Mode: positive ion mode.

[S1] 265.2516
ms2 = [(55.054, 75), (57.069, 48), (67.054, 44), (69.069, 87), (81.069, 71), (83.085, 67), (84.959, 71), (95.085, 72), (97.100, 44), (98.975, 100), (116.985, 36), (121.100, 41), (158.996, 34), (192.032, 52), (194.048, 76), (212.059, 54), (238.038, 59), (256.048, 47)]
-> Ion formula C18H33O+; adduct and structure open. Confidence 0.96. RT 3.0 min.
Annotated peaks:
- 121.100: C9H13+ (C9H20O lost)
- 97.100: C7H13+ (C11H20O lost)
- 95.085: C7H11+ (C11H22O lost)
- 83.085: C6H11+ (C12H22O lost)
- 81.069: C6H9+ (C12H24O lost)
- 69.069: C5H9+ (C13H24O lost)
- 67.054: C5H7+ (C13H26O lost)
- 57.069: C4H9+
- 55.054: C4H7+

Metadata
Organism: Homo sapiens
Mass spectrometer: Orbitrap Fusion Lumos
Study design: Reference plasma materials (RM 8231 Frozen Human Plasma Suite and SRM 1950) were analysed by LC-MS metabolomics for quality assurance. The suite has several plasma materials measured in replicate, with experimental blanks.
Sample metadata: extract: cold ethanol protein precipitation; method: C18 HSS T3, positive mode; group: suite 2 material B; material: plasma (NIST RM 8231 suite)
Title: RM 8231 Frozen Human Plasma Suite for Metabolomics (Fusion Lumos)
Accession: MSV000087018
